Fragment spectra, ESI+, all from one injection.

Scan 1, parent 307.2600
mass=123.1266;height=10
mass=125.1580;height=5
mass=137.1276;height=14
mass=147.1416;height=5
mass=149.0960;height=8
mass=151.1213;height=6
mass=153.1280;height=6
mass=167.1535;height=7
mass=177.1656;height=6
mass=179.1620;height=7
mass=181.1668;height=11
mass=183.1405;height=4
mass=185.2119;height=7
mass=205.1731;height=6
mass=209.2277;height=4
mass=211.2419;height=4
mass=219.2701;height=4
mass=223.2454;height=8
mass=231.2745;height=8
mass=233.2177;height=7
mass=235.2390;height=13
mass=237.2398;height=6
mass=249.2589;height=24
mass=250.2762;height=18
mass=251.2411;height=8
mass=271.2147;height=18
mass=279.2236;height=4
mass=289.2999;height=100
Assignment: Composition C20H35O2+; not identified further. This scan alone may not settle the call. Much of the strong signal is not assigned to this ion. Retention time: 16.7 min.

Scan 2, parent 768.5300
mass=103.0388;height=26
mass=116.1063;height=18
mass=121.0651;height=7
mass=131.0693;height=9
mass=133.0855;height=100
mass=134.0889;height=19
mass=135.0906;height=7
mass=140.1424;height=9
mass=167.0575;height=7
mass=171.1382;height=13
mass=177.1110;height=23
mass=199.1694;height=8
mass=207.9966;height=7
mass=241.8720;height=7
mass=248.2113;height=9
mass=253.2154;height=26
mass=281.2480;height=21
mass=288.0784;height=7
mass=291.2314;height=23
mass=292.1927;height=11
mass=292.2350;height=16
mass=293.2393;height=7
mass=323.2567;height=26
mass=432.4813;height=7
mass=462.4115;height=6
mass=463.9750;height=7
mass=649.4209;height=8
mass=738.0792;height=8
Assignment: By mass alone: 171.1382 C10H19O2+, 140.1424 C9H18N+, 121.0651 C8H9O+, 103.0388 C4H7O3+. Retention time: 16.7 min.

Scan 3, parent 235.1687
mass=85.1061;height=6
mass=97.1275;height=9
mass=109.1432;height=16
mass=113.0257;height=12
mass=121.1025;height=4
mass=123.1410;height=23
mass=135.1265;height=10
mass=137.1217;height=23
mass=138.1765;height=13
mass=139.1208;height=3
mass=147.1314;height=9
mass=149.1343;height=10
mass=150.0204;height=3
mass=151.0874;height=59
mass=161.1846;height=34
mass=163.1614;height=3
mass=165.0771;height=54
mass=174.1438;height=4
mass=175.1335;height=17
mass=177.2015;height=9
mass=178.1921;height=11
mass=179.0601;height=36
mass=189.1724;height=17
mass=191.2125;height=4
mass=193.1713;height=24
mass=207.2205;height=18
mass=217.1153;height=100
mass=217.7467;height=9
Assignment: Composition C15H23O2+; not identified further. This scan alone may not settle the call. Much of the strong signal is not assigned to this ion. Retention time: 16.7 min.

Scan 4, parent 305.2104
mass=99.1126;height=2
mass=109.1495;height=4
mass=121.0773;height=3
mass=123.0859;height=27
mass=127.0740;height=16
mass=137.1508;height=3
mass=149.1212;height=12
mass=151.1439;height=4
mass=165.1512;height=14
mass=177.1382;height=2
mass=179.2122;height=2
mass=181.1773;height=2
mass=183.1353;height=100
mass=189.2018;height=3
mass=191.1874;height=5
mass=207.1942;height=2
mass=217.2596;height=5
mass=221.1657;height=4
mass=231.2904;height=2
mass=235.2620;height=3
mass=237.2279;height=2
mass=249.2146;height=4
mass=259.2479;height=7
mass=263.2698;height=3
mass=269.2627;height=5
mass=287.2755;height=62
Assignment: Composition C19H29O3+; not identified further. This scan alone may not settle the call. Much of the strong signal is not assigned to this ion. Retention time: 16.8 min.

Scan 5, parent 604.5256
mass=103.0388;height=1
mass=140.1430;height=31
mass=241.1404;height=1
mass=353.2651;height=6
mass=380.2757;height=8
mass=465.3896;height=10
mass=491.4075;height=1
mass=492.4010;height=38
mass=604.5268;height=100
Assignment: Reads as inorganic or metal-containing ion. This scan alone may not settle the call. Retention time: 16.8 min.

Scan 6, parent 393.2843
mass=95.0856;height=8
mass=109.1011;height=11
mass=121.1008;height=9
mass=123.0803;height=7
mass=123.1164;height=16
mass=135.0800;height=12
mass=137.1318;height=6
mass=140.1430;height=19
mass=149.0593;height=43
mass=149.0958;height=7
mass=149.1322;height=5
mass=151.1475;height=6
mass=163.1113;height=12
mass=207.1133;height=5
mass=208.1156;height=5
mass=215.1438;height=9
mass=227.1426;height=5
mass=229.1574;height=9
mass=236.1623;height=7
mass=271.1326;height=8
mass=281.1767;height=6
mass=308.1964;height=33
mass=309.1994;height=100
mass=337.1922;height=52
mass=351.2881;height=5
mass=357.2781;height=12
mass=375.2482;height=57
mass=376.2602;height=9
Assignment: By mass alone: 151.1475 C11H19+, 140.1430 C9H18N+, 137.1318 C10H17+, 123.1164 C9H15+, 121.1008 C9H13+, 109.1011 C8H13+, 95.0856 C7H11+. Retention time: 16.8 min.

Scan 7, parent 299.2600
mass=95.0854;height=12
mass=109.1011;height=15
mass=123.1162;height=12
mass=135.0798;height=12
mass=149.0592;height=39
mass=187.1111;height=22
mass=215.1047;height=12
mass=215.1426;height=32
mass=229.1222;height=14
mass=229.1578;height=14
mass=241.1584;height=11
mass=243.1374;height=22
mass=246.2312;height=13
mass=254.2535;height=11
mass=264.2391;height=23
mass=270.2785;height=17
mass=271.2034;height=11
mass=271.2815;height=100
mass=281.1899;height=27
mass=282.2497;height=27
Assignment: By mass alone: 109.1011 C8H13+, 95.0854 C7H11+. Retention time: 16.9 min.

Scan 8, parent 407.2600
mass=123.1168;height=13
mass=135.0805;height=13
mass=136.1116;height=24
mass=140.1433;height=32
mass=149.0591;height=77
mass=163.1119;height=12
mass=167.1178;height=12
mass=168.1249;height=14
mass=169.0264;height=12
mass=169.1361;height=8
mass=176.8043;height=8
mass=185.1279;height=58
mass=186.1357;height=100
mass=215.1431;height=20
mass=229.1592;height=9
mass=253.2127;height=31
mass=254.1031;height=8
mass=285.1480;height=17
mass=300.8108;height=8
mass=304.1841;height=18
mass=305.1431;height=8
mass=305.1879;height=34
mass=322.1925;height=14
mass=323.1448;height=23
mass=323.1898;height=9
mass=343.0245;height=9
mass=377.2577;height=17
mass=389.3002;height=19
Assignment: By mass alone: 163.1119 C11H15O+, 140.1433 C9H18N+, 136.1116 C9H14N+, 135.0805 C9H11O+, 123.1168 C9H15+. Retention time: 16.9 min.

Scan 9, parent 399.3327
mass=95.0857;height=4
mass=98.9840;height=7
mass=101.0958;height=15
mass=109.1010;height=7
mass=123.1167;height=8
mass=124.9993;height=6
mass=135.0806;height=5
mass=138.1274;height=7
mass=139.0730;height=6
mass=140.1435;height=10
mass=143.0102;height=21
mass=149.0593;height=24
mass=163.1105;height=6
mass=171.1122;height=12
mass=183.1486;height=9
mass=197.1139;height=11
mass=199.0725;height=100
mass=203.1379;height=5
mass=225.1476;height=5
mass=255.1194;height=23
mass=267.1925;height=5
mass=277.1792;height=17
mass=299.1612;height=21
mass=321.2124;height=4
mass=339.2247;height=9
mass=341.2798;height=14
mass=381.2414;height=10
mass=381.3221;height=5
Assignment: By mass alone: 140.1435 C9H18N+, 138.1274 C9H16N+, 135.0806 C9H11O+, 123.1167 C9H15+, 109.1010 C8H13+. Retention time: 16.9 min.

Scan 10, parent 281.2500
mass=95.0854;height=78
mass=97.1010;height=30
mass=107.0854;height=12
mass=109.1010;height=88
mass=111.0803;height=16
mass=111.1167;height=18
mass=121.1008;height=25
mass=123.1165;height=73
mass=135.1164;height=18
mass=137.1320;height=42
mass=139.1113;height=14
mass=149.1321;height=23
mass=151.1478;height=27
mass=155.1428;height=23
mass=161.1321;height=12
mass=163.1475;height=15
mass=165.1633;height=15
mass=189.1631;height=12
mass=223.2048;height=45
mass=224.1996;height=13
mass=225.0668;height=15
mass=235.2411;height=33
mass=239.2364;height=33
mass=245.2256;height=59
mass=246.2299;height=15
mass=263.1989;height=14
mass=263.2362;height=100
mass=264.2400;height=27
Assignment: No confident match or formula. Retention time: 17.0 min.

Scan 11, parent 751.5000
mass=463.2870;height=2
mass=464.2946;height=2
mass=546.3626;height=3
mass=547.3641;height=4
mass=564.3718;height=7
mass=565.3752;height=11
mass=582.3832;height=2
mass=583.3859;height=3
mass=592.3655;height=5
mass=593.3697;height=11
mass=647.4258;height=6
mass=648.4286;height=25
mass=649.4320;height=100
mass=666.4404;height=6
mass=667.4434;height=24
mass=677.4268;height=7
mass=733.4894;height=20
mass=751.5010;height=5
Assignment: Formula candidates: C48H67N2O5+, score 0.37. Mass differences fit H2O to 733.4894. Retention time: 17.0 min.

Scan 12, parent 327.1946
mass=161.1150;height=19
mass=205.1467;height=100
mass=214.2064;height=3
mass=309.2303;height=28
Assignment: Composition C21H27O3+; not identified further. This scan alone may not settle the call. Much of the strong signal is not assigned to this ion. Retention time: 17.1 min.

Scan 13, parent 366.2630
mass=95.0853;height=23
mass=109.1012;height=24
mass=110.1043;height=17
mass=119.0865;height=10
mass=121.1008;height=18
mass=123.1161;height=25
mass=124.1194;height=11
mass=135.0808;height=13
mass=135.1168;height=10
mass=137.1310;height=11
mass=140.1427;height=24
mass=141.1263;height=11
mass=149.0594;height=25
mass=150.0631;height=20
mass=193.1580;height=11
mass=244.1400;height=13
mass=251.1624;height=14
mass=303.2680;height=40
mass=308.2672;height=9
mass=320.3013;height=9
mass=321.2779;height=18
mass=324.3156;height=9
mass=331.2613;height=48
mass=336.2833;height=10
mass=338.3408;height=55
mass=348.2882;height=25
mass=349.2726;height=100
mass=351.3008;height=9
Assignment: Composition C21H36NO4+; not identified further. This scan alone may not settle the call. Retention time: 17.1 min.

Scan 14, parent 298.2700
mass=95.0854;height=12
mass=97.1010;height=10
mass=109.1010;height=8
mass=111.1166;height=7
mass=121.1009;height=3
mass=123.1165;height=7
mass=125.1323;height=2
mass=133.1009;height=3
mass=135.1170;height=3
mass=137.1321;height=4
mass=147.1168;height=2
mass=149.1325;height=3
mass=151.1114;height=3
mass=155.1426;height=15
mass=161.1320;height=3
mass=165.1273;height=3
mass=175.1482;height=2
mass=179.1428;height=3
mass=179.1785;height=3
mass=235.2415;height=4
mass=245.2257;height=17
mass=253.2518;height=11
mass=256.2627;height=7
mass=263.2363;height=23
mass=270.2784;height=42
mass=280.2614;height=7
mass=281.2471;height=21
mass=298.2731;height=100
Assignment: Best ion formula, uncertain: C18H36NO2+. Retention time: 17.2 min.
Assigned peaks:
298.2731: C18H36NO2+ (precursor)
281.2471: C18H33O2+ loss of NH3
280.2614: C18H34NO+ loss of H2O
270.2784: C17H36NO+ loss of CO
263.2363: C18H31O+ loss of H2O + NH3
256.2627: C16H34NO+ loss of C2H2O
253.2518: C17H33O+ loss of CH3NO
245.2257: C18H29+ loss of 2 H2O + NH3
235.2415: C17H31+ loss of CH5NO2
179.1785: C13H23+ loss of C5H13NO2
161.1320: C12H17+ loss of C6H19NO2
155.1426: C10H19O+ loss of C8H17NO
151.1114: C10H15O+ loss of C8H21NO
149.1325: C11H17+ loss of C7H19NO2
147.1168: C11H15+ loss of C7H21NO2
137.1321: C10H17+ loss of C8H19NO2
135.1170: C10H15+ loss of C8H21NO2
133.1009: C10H13+ loss of C8H23NO2
125.1323: C9H17+ loss of C9H19NO2
123.1165: C9H15+ loss of C9H21NO2
121.1009: C9H13+ loss of C9H23NO2
111.1166: C8H15+ loss of C10H21NO2
109.1010: C8H13+ loss of C10H23NO2
97.1010: C7H13+
95.0854: C7H11+

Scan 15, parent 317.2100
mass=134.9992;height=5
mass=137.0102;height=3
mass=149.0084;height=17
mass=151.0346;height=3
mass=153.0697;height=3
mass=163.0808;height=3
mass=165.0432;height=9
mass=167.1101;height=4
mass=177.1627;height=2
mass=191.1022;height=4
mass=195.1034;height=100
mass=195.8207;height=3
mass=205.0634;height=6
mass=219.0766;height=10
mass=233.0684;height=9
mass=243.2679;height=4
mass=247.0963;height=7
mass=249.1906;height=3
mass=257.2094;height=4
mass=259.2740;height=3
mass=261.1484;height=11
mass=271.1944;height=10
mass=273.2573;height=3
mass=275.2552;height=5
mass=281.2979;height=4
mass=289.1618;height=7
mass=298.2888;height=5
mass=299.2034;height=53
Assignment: Best ion formula, uncertain: C20H29O3+. Retention time: 17.2 min.

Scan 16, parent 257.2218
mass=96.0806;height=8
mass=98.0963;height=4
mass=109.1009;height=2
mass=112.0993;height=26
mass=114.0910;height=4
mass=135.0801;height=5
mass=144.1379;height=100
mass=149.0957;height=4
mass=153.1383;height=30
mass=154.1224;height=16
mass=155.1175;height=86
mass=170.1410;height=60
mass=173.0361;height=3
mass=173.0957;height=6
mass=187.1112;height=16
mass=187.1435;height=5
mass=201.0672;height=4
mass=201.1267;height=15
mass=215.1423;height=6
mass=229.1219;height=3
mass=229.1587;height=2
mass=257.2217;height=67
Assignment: Formula candidates: C14H29N2O2+, score 0.18. By mass alone: 153.1383 C9H17N2+, 96.0806 C6H10N+. Retention time: 17.3 min.

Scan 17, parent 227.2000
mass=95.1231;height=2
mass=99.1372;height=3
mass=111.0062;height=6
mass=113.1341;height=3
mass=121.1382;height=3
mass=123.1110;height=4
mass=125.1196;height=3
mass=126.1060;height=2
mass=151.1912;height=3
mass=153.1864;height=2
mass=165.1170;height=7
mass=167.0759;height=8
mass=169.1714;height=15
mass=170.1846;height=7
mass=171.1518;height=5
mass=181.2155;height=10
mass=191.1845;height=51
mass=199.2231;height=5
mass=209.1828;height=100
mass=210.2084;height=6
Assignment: Composition C14H27O2+; not identified further. This scan alone may not settle the call. Much of the strong signal is not assigned to this ion. Retention time: 17.3 min.

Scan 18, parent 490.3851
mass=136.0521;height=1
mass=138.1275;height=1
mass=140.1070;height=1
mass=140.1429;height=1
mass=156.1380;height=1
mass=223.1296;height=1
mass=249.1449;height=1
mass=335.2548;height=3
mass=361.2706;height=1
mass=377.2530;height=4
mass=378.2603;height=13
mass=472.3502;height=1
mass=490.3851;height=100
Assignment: By mass alone: 140.1429 C9H18N+, 140.1070 C8H14NO+. Retention time: 17.3 min.

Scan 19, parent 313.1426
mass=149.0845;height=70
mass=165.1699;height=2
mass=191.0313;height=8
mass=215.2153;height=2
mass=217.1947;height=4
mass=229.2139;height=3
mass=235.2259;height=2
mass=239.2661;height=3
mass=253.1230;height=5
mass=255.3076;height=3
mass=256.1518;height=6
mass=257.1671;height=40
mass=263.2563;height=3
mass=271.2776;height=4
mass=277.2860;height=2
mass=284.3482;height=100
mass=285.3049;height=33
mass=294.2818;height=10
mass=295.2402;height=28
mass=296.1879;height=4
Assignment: Composition C19H21O4+; not identified further. This scan alone may not settle the call. Much of the strong signal is not assigned to this ion. Retention time: 17.4 min.

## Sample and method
Sample origin: Homo sapiens
Mass spectrometer: LTQ Orbitrap Velos
Run details: treatment: mock infection; material: primary human airway epithelial cells; time: 0 h; method: lipidomics LC-MS/MS positive mode, HSS T3 column, LTQ Orbitrap Velos
Project: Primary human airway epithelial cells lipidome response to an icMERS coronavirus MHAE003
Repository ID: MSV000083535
